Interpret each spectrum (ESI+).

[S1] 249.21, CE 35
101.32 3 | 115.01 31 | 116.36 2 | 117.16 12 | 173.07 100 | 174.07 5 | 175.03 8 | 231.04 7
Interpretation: Best ion formula, uncertain: C13H29O4+. This spectrum alone may not be enough to confirm it. Retention time: 5.7 min.

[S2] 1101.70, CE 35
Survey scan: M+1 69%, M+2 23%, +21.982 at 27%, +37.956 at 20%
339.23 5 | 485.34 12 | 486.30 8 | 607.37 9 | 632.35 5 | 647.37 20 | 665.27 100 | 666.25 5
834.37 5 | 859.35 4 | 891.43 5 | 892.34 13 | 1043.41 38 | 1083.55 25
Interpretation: [M+H]+ of C60H92N8O11; a weak lead is Aureobasidin A, CCC(C)C1NC(=O)C2CCCN2C(=O)C(Cc2ccccc2)N(C)C(=O)C(Cc2ccccc2)NC(=O)C(C(C)C)N(C)C(=O)C(C(C)CC)OC(=O)C(C(C)(C)O)N(C)C(=O)C(CC(C)C)NC(=O)C(C(C)C)N(C)C1=O or something close to it. This scan alone may not settle the call. Retention time: 4.5 min.
Possible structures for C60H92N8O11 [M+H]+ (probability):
  0.52 Aureobasidin A, CCC(C)C1NC(=O)C2CCCN2C(=O)C(Cc2ccccc2)N(C)C(=O)C(Cc2ccccc2)NC(=O)C(C(C)C)N(C)C(=O)C(C(C)CC)OC(=O)C(C(C)(C)O)N(C)C(=O)C(CC(C)C)NC(=O)C(C(C)C)N(C)C1=O
  0.04 CCC(C)C1OC(=O)C(C(C)(C)O)N(C)C(=O)C(CC(C)C)NC(=O)C(C(C)C)N(C)C(=O)C(CC(C)C)NC(=O)C2CCCN2C(=O)C(Cc2ccccc2)N(C)C(=O)C(Cc2ccccc2)NC(=O)C(C(C)C)N(C)C1=O
  0.04 CCC(C)C1N=C(O)C2CCCN2C(=O)C(C(O)c2ccccc2)N(C)C(=O)C(Cc2ccccc2)N=C(O)C(C(C)C)N(C)C(=O)C(C(C)CC)OC(=O)C(C(C)C)N(C)C(=O)C(CC(C)C)N=C(O)C(C(C)C)N(C)C1=O
  0.40 not listed

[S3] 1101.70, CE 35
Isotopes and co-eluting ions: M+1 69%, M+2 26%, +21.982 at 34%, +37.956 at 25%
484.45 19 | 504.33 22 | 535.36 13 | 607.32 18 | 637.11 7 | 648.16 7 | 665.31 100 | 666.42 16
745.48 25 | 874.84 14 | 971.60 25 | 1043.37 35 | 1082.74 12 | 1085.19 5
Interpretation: [M+H]+ of C60H92N8O11; a weak lead is Aureobasidin A, CCC(C)C1NC(=O)C2CCCN2C(=O)C(Cc2ccccc2)N(C)C(=O)C(Cc2ccccc2)NC(=O)C(C(C)C)N(C)C(=O)C(C(C)CC)OC(=O)C(C(C)(C)O)N(C)C(=O)C(CC(C)C)NC(=O)C(C(C)C)N(C)C1=O or something close to it. This scan alone may not settle the call. Retention time: 4.7 min.
Possible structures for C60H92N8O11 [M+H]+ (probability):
  0.52 Aureobasidin A, CCC(C)C1NC(=O)C2CCCN2C(=O)C(Cc2ccccc2)N(C)C(=O)C(Cc2ccccc2)NC(=O)C(C(C)C)N(C)C(=O)C(C(C)CC)OC(=O)C(C(C)(C)O)N(C)C(=O)C(CC(C)C)NC(=O)C(C(C)C)N(C)C1=O
  0.04 CCC(C)C1OC(=O)C(C(C)(C)O)N(C)C(=O)C(CC(C)C)NC(=O)C(C(C)C)N(C)C(=O)C(CC(C)C)NC(=O)C2CCCN2C(=O)C(Cc2ccccc2)N(C)C(=O)C(Cc2ccccc2)NC(=O)C(C(C)C)N(C)C1=O
  0.04 CCC(C)C1N=C(O)C2CCCN2C(=O)C(C(O)c2ccccc2)N(C)C(=O)C(Cc2ccccc2)N=C(O)C(C(C)C)N(C)C(=O)C(C(C)CC)OC(=O)C(C(C)C)N(C)C(=O)C(CC(C)C)N=C(O)C(C(C)C)N(C)C1=O
  0.40 not listed

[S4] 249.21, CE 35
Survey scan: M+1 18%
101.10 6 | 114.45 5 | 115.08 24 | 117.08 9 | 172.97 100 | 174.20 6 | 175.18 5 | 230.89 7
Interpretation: Best ion formula, uncertain: C13H29O4+. This spectrum alone may not be enough to confirm it. Retention time: 5.9 min.

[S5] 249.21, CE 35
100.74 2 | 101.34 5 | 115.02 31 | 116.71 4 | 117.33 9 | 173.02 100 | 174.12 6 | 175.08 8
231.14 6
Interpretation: Best ion formula, uncertain: C13H29O4+. This spectrum alone may not be enough to confirm it. Retention time: 5.8 min.

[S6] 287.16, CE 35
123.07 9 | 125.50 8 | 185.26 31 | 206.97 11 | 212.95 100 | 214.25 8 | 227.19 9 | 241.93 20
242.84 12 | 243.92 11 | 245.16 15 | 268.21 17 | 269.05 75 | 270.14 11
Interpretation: Best ion formula, uncertain: C13H23N2O5+. This spectrum alone may not be enough to confirm it. Retention time: 5.1 min.

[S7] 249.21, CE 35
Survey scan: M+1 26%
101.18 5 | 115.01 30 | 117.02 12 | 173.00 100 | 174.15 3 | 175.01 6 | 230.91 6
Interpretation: Best ion formula, uncertain: C13H29O4+. This spectrum alone may not be enough to confirm it. Retention time: 5.9 min.

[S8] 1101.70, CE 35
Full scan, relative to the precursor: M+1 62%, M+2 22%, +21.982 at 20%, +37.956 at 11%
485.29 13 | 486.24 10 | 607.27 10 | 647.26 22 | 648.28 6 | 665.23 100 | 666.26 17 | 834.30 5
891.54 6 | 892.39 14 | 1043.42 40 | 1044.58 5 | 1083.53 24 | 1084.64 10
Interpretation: [M+H]+ of C60H92N8O11; a weak lead is Aureobasidin A, CCC(C)C1NC(=O)C2CCCN2C(=O)C(Cc2ccccc2)N(C)C(=O)C(Cc2ccccc2)NC(=O)C(C(C)C)N(C)C(=O)C(C(C)CC)OC(=O)C(C(C)(C)O)N(C)C(=O)C(CC(C)C)NC(=O)C(C(C)C)N(C)C1=O or something close to it. This scan alone may not settle the call. Retention time: 4.6 min.
Possible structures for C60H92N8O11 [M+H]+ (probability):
  0.52 Aureobasidin A, CCC(C)C1NC(=O)C2CCCN2C(=O)C(Cc2ccccc2)N(C)C(=O)C(Cc2ccccc2)NC(=O)C(C(C)C)N(C)C(=O)C(C(C)CC)OC(=O)C(C(C)(C)O)N(C)C(=O)C(CC(C)C)NC(=O)C(C(C)C)N(C)C1=O
  0.04 CCC(C)C1OC(=O)C(C(C)(C)O)N(C)C(=O)C(CC(C)C)NC(=O)C(C(C)C)N(C)C(=O)C(CC(C)C)NC(=O)C2CCCN2C(=O)C(Cc2ccccc2)N(C)C(=O)C(Cc2ccccc2)NC(=O)C(C(C)C)N(C)C1=O
  0.04 CCC(C)C1N=C(O)C2CCCN2C(=O)C(C(O)c2ccccc2)N(C)C(=O)C(Cc2ccccc2)N=C(O)C(C(C)C)N(C)C(=O)C(C(C)CC)OC(=O)C(C(C)C)N(C)C(=O)C(CC(C)C)N=C(O)C(C(C)C)N(C)C1=O
  0.40 not listed

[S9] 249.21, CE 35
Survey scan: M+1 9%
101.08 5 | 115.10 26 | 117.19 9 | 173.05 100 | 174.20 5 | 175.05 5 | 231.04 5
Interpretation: Best ion formula, uncertain: C13H29O4+. This spectrum alone may not be enough to confirm it. Retention time: 5.8 min.

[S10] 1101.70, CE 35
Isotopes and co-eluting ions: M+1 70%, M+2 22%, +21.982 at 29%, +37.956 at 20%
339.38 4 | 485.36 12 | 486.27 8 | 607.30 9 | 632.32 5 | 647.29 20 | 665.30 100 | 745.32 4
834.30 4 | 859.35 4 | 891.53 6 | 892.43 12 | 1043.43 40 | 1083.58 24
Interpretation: [M+H]+ of C60H92N8O11; a weak lead is Aureobasidin A, CCC(C)C1NC(=O)C2CCCN2C(=O)C(Cc2ccccc2)N(C)C(=O)C(Cc2ccccc2)NC(=O)C(C(C)C)N(C)C(=O)C(C(C)CC)OC(=O)C(C(C)(C)O)N(C)C(=O)C(CC(C)C)NC(=O)C(C(C)C)N(C)C1=O or something close to it. This scan alone may not settle the call. Retention time: 4.6 min.
Possible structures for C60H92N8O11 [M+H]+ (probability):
  0.52 Aureobasidin A, CCC(C)C1NC(=O)C2CCCN2C(=O)C(Cc2ccccc2)N(C)C(=O)C(Cc2ccccc2)NC(=O)C(C(C)C)N(C)C(=O)C(C(C)CC)OC(=O)C(C(C)(C)O)N(C)C(=O)C(CC(C)C)NC(=O)C(C(C)C)N(C)C1=O
  0.04 CCC(C)C1OC(=O)C(C(C)(C)O)N(C)C(=O)C(CC(C)C)NC(=O)C(C(C)C)N(C)C(=O)C(CC(C)C)NC(=O)C2CCCN2C(=O)C(Cc2ccccc2)N(C)C(=O)C(Cc2ccccc2)NC(=O)C(C(C)C)N(C)C1=O
  0.04 CCC(C)C1N=C(O)C2CCCN2C(=O)C(C(O)c2ccccc2)N(C)C(=O)C(Cc2ccccc2)N=C(O)C(C(C)C)N(C)C(=O)C(C(C)CC)OC(=O)C(C(C)C)N(C)C(=O)C(CC(C)C)N=C(O)C(C(C)C)N(C)C1=O
  0.40 not listed

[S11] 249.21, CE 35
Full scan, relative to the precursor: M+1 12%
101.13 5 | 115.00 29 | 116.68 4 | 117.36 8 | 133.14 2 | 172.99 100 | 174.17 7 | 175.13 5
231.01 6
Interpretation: Best ion formula, uncertain: C13H29O4+. This spectrum alone may not be enough to confirm it. Retention time: 5.9 min.

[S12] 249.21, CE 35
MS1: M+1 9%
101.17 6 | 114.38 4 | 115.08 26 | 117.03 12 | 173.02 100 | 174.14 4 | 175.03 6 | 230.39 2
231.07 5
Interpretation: Best ion formula, uncertain: C13H29O4+. This spectrum alone may not be enough to confirm it. Retention time: 5.8 min.

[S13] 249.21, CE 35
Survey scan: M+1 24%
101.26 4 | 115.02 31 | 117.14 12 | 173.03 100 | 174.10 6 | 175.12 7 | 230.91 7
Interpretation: Best ion formula, uncertain: C13H29O4+. This spectrum alone may not be enough to confirm it. Retention time: 5.7 min.

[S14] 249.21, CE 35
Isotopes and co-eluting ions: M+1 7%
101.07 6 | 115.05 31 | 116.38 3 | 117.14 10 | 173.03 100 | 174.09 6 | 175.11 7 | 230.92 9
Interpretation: Best ion formula, uncertain: C13H29O4+. This spectrum alone may not be enough to confirm it. Retention time: 5.7 min.

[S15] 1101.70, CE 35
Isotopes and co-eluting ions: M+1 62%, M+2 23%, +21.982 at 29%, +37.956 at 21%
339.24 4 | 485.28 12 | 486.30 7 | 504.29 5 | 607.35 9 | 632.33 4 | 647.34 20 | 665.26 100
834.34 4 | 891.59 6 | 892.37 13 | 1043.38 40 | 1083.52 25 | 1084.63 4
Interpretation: [M+H]+ of C60H92N8O11; a weak lead is Aureobasidin A, CCC(C)C1NC(=O)C2CCCN2C(=O)C(Cc2ccccc2)N(C)C(=O)C(Cc2ccccc2)NC(=O)C(C(C)C)N(C)C(=O)C(C(C)CC)OC(=O)C(C(C)(C)O)N(C)C(=O)C(CC(C)C)NC(=O)C(C(C)C)N(C)C1=O or something close to it. This scan alone may not settle the call. Retention time: 4.5 min.
Possible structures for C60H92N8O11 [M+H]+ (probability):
  0.52 Aureobasidin A, CCC(C)C1NC(=O)C2CCCN2C(=O)C(Cc2ccccc2)N(C)C(=O)C(Cc2ccccc2)NC(=O)C(C(C)C)N(C)C(=O)C(C(C)CC)OC(=O)C(C(C)(C)O)N(C)C(=O)C(CC(C)C)NC(=O)C(C(C)C)N(C)C1=O
  0.04 CCC(C)C1OC(=O)C(C(C)(C)O)N(C)C(=O)C(CC(C)C)NC(=O)C(C(C)C)N(C)C(=O)C(CC(C)C)NC(=O)C2CCCN2C(=O)C(Cc2ccccc2)N(C)C(=O)C(Cc2ccccc2)NC(=O)C(C(C)C)N(C)C1=O
  0.04 CCC(C)C1N=C(O)C2CCCN2C(=O)C(C(O)c2ccccc2)N(C)C(=O)C(Cc2ccccc2)N=C(O)C(C(C)C)N(C)C(=O)C(C(C)CC)OC(=O)C(C(C)C)N(C)C(=O)C(CC(C)C)N=C(O)C(C(C)C)N(C)C1=O
  0.40 not listed

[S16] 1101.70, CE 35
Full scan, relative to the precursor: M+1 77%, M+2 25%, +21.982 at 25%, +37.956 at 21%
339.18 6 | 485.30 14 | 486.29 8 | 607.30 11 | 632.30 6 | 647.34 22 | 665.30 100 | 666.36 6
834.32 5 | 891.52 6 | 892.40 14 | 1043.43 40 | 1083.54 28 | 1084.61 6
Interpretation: [M+H]+ of C60H92N8O11; a weak lead is Aureobasidin A, CCC(C)C1NC(=O)C2CCCN2C(=O)C(Cc2ccccc2)N(C)C(=O)C(Cc2ccccc2)NC(=O)C(C(C)C)N(C)C(=O)C(C(C)CC)OC(=O)C(C(C)(C)O)N(C)C(=O)C(CC(C)C)NC(=O)C(C(C)C)N(C)C1=O or something close to it. This scan alone may not settle the call. Retention time: 4.7 min.
Possible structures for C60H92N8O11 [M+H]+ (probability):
  0.52 Aureobasidin A, CCC(C)C1NC(=O)C2CCCN2C(=O)C(Cc2ccccc2)N(C)C(=O)C(Cc2ccccc2)NC(=O)C(C(C)C)N(C)C(=O)C(C(C)CC)OC(=O)C(C(C)(C)O)N(C)C(=O)C(CC(C)C)NC(=O)C(C(C)C)N(C)C1=O
  0.04 CCC(C)C1OC(=O)C(C(C)(C)O)N(C)C(=O)C(CC(C)C)NC(=O)C(C(C)C)N(C)C(=O)C(CC(C)C)NC(=O)C2CCCN2C(=O)C(Cc2ccccc2)N(C)C(=O)C(Cc2ccccc2)NC(=O)C(C(C)C)N(C)C1=O
  0.04 CCC(C)C1N=C(O)C2CCCN2C(=O)C(C(O)c2ccccc2)N(C)C(=O)C(Cc2ccccc2)N=C(O)C(C(C)C)N(C)C(=O)C(C(C)CC)OC(=O)C(C(C)C)N(C)C(=O)C(CC(C)C)N=C(O)C(C(C)C)N(C)C1=O
  0.40 not listed

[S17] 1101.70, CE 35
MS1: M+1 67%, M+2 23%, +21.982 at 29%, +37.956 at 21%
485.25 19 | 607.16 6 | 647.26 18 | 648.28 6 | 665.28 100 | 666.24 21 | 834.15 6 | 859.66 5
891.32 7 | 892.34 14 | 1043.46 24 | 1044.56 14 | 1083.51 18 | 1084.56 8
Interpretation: [M+H]+ of C60H92N8O11; a weak lead is Aureobasidin A, CCC(C)C1NC(=O)C2CCCN2C(=O)C(Cc2ccccc2)N(C)C(=O)C(Cc2ccccc2)NC(=O)C(C(C)C)N(C)C(=O)C(C(C)CC)OC(=O)C(C(C)(C)O)N(C)C(=O)C(CC(C)C)NC(=O)C(C(C)C)N(C)C1=O or something close to it. This scan alone may not settle the call. Retention time: 4.6 min.
Possible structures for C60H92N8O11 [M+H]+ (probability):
  0.52 Aureobasidin A, CCC(C)C1NC(=O)C2CCCN2C(=O)C(Cc2ccccc2)N(C)C(=O)C(Cc2ccccc2)NC(=O)C(C(C)C)N(C)C(=O)C(C(C)CC)OC(=O)C(C(C)(C)O)N(C)C(=O)C(CC(C)C)NC(=O)C(C(C)C)N(C)C1=O
  0.04 CCC(C)C1OC(=O)C(C(C)(C)O)N(C)C(=O)C(CC(C)C)NC(=O)C(C(C)C)N(C)C(=O)C(CC(C)C)NC(=O)C2CCCN2C(=O)C(Cc2ccccc2)N(C)C(=O)C(Cc2ccccc2)NC(=O)C(C(C)C)N(C)C1=O
  0.04 CCC(C)C1N=C(O)C2CCCN2C(=O)C(C(O)c2ccccc2)N(C)C(=O)C(Cc2ccccc2)N=C(O)C(C(C)C)N(C)C(=O)C(C(C)CC)OC(=O)C(C(C)C)N(C)C(=O)C(CC(C)C)N=C(O)C(C(C)C)N(C)C1=O
  0.40 not listed

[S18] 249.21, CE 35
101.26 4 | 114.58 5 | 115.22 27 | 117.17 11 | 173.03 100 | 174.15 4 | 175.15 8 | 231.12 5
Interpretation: Best ion formula, uncertain: C13H29O4+. This spectrum alone may not be enough to confirm it. Retention time: 5.8 min.

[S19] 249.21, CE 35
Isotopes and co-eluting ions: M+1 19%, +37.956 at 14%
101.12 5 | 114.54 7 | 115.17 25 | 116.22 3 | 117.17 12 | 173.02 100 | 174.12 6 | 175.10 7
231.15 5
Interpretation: Best ion formula, uncertain: C13H29O4+. This spectrum alone may not be enough to confirm it. Retention time: 5.7 min.

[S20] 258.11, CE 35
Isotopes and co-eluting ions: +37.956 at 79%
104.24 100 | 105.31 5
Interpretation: Best ion formula, uncertain: C8H21NO6P+. This spectrum alone may not be enough to confirm it. Retention time: 5.4 min.

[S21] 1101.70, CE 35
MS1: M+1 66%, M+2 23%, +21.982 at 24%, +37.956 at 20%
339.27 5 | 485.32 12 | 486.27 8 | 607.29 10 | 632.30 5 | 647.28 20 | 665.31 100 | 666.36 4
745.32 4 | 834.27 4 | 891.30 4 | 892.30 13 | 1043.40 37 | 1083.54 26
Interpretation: [M+H]+ of C60H92N8O11; a weak lead is Aureobasidin A, CCC(C)C1NC(=O)C2CCCN2C(=O)C(Cc2ccccc2)N(C)C(=O)C(Cc2ccccc2)NC(=O)C(C(C)C)N(C)C(=O)C(C(C)CC)OC(=O)C(C(C)(C)O)N(C)C(=O)C(CC(C)C)NC(=O)C(C(C)C)N(C)C1=O or something close to it. This scan alone may not settle the call. Retention time: 4.7 min.
Possible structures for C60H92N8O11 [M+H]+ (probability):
  0.52 Aureobasidin A, CCC(C)C1NC(=O)C2CCCN2C(=O)C(Cc2ccccc2)N(C)C(=O)C(Cc2ccccc2)NC(=O)C(C(C)C)N(C)C(=O)C(C(C)CC)OC(=O)C(C(C)(C)O)N(C)C(=O)C(CC(C)C)NC(=O)C(C(C)C)N(C)C1=O
  0.04 CCC(C)C1OC(=O)C(C(C)(C)O)N(C)C(=O)C(CC(C)C)NC(=O)C(C(C)C)N(C)C(=O)C(CC(C)C)NC(=O)C2CCCN2C(=O)C(Cc2ccccc2)N(C)C(=O)C(Cc2ccccc2)NC(=O)C(C(C)C)N(C)C1=O
  0.04 CCC(C)C1N=C(O)C2CCCN2C(=O)C(C(O)c2ccccc2)N(C)C(=O)C(Cc2ccccc2)N=C(O)C(C(C)C)N(C)C(=O)C(C(C)CC)OC(=O)C(C(C)C)N(C)C(=O)C(CC(C)C)N=C(O)C(C(C)C)N(C)C1=O
  0.40 not listed

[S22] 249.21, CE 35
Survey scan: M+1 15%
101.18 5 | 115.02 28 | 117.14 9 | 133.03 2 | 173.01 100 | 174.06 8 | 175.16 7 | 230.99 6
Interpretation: Best ion formula, uncertain: C13H29O4+. This spectrum alone may not be enough to confirm it. Retention time: 5.7 min.

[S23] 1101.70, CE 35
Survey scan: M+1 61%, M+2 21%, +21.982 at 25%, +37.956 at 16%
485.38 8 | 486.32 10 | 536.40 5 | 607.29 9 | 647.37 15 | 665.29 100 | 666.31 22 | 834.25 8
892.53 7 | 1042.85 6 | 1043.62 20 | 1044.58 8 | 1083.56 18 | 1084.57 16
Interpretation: [M+H]+ of C60H92N8O11; a weak lead is Aureobasidin A, CCC(C)C1NC(=O)C2CCCN2C(=O)C(Cc2ccccc2)N(C)C(=O)C(Cc2ccccc2)NC(=O)C(C(C)C)N(C)C(=O)C(C(C)CC)OC(=O)C(C(C)(C)O)N(C)C(=O)C(CC(C)C)NC(=O)C(C(C)C)N(C)C1=O or something close to it. This scan alone may not settle the call. Retention time: 4.6 min.
Possible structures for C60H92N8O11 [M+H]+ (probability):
  0.52 Aureobasidin A, CCC(C)C1NC(=O)C2CCCN2C(=O)C(Cc2ccccc2)N(C)C(=O)C(Cc2ccccc2)NC(=O)C(C(C)C)N(C)C(=O)C(C(C)CC)OC(=O)C(C(C)(C)O)N(C)C(=O)C(CC(C)C)NC(=O)C(C(C)C)N(C)C1=O
  0.04 CCC(C)C1OC(=O)C(C(C)(C)O)N(C)C(=O)C(CC(C)C)NC(=O)C(C(C)C)N(C)C(=O)C(CC(C)C)NC(=O)C2CCCN2C(=O)C(Cc2ccccc2)N(C)C(=O)C(Cc2ccccc2)NC(=O)C(C(C)C)N(C)C1=O
  0.04 CCC(C)C1N=C(O)C2CCCN2C(=O)C(C(O)c2ccccc2)N(C)C(=O)C(Cc2ccccc2)N=C(O)C(C(C)C)N(C)C(=O)C(C(C)CC)OC(=O)C(C(C)C)N(C)C(=O)C(CC(C)C)N=C(O)C(C(C)C)N(C)C1=O
  0.40 not listed

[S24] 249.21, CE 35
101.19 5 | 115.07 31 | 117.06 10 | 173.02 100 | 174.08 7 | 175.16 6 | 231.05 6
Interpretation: Best ion formula, uncertain: C13H29O4+. This spectrum alone may not be enough to confirm it. Retention time: 5.6 min.

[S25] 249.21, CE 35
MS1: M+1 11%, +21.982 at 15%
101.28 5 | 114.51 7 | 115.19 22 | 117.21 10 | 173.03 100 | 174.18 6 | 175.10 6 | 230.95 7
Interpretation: Best ion formula, uncertain: C13H29O4+. This spectrum alone may not be enough to confirm it. Retention time: 5.8 min.

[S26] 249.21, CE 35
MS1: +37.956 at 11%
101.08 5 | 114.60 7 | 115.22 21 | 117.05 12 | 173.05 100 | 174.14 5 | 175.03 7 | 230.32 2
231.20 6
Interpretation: Best ion formula, uncertain: C13H29O4+. This spectrum alone may not be enough to confirm it. Retention time: 5.6 min.

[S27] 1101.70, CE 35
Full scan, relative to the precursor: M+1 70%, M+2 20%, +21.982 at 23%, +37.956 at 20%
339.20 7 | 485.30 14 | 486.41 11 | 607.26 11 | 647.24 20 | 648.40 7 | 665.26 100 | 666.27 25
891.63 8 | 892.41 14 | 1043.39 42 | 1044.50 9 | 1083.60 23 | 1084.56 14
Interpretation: [M+H]+ of C60H92N8O11; a weak lead is Aureobasidin A, CCC(C)C1NC(=O)C2CCCN2C(=O)C(Cc2ccccc2)N(C)C(=O)C(Cc2ccccc2)NC(=O)C(C(C)C)N(C)C(=O)C(C(C)CC)OC(=O)C(C(C)(C)O)N(C)C(=O)C(CC(C)C)NC(=O)C(C(C)C)N(C)C1=O or something close to it. This scan alone may not settle the call. Retention time: 4.6 min.
Possible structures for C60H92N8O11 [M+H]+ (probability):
  0.52 Aureobasidin A, CCC(C)C1NC(=O)C2CCCN2C(=O)C(Cc2ccccc2)N(C)C(=O)C(Cc2ccccc2)NC(=O)C(C(C)C)N(C)C(=O)C(C(C)CC)OC(=O)C(C(C)(C)O)N(C)C(=O)C(CC(C)C)NC(=O)C(C(C)C)N(C)C1=O
  0.04 CCC(C)C1OC(=O)C(C(C)(C)O)N(C)C(=O)C(CC(C)C)NC(=O)C(C(C)C)N(C)C(=O)C(CC(C)C)NC(=O)C2CCCN2C(=O)C(Cc2ccccc2)N(C)C(=O)C(Cc2ccccc2)NC(=O)C(C(C)C)N(C)C1=O
  0.04 CCC(C)C1N=C(O)C2CCCN2C(=O)C(C(O)c2ccccc2)N(C)C(=O)C(Cc2ccccc2)N=C(O)C(C(C)C)N(C)C(=O)C(C(C)CC)OC(=O)C(C(C)C)N(C)C(=O)C(CC(C)C)N=C(O)C(C(C)C)N(C)C1=O
  0.40 not listed

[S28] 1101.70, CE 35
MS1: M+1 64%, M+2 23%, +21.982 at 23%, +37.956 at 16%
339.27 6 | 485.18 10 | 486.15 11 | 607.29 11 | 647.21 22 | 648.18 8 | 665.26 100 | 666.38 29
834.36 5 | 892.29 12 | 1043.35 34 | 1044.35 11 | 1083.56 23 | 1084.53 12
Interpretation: [M+H]+ of C60H92N8O11; a weak lead is Aureobasidin A, CCC(C)C1NC(=O)C2CCCN2C(=O)C(Cc2ccccc2)N(C)C(=O)C(Cc2ccccc2)NC(=O)C(C(C)C)N(C)C(=O)C(C(C)CC)OC(=O)C(C(C)(C)O)N(C)C(=O)C(CC(C)C)NC(=O)C(C(C)C)N(C)C1=O or something close to it. This scan alone may not settle the call. Retention time: 4.7 min.
Possible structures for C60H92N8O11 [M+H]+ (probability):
  0.52 Aureobasidin A, CCC(C)C1NC(=O)C2CCCN2C(=O)C(Cc2ccccc2)N(C)C(=O)C(Cc2ccccc2)NC(=O)C(C(C)C)N(C)C(=O)C(C(C)CC)OC(=O)C(C(C)(C)O)N(C)C(=O)C(CC(C)C)NC(=O)C(C(C)C)N(C)C1=O
  0.04 CCC(C)C1OC(=O)C(C(C)(C)O)N(C)C(=O)C(CC(C)C)NC(=O)C(C(C)C)N(C)C(=O)C(CC(C)C)NC(=O)C2CCCN2C(=O)C(Cc2ccccc2)N(C)C(=O)C(Cc2ccccc2)NC(=O)C(C(C)C)N(C)C1=O
  0.04 CCC(C)C1N=C(O)C2CCCN2C(=O)C(C(O)c2ccccc2)N(C)C(=O)C(Cc2ccccc2)N=C(O)C(C(C)C)N(C)C(=O)C(C(C)CC)OC(=O)C(C(C)C)N(C)C(=O)C(CC(C)C)N=C(O)C(C(C)C)N(C)C1=O
  0.40 not listed

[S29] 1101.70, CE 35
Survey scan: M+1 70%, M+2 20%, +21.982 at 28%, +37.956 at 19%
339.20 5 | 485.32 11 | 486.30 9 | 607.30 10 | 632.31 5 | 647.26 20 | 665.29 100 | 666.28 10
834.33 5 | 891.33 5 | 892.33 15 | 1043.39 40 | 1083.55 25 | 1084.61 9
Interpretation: [M+H]+ of C60H92N8O11; a weak lead is Aureobasidin A, CCC(C)C1NC(=O)C2CCCN2C(=O)C(Cc2ccccc2)N(C)C(=O)C(Cc2ccccc2)NC(=O)C(C(C)C)N(C)C(=O)C(C(C)CC)OC(=O)C(C(C)(C)O)N(C)C(=O)C(CC(C)C)NC(=O)C(C(C)C)N(C)C1=O or something close to it. This scan alone may not settle the call. Retention time: 4.7 min.
Possible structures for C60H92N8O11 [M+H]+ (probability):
  0.52 Aureobasidin A, CCC(C)C1NC(=O)C2CCCN2C(=O)C(Cc2ccccc2)N(C)C(=O)C(Cc2ccccc2)NC(=O)C(C(C)C)N(C)C(=O)C(C(C)CC)OC(=O)C(C(C)(C)O)N(C)C(=O)C(CC(C)C)NC(=O)C(C(C)C)N(C)C1=O
  0.04 CCC(C)C1OC(=O)C(C(C)(C)O)N(C)C(=O)C(CC(C)C)NC(=O)C(C(C)C)N(C)C(=O)C(CC(C)C)NC(=O)C2CCCN2C(=O)C(Cc2ccccc2)N(C)C(=O)C(Cc2ccccc2)NC(=O)C(C(C)C)N(C)C1=O
  0.04 CCC(C)C1N=C(O)C2CCCN2C(=O)C(C(O)c2ccccc2)N(C)C(=O)C(Cc2ccccc2)N=C(O)C(C(C)C)N(C)C(=O)C(C(C)CC)OC(=O)C(C(C)C)N(C)C(=O)C(CC(C)C)N=C(O)C(C(C)C)N(C)C1=O
  0.40 not listed

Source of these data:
Listed for the study as a whole: Arabidopsis thaliana, blank sample
MS platform: LTQ-FT (Thermo Fisher Scientific)
This injection: tissue: leaf; ecotype: Col-0; genotype: wild-type; organism: Arabidopsis thaliana
Dataset: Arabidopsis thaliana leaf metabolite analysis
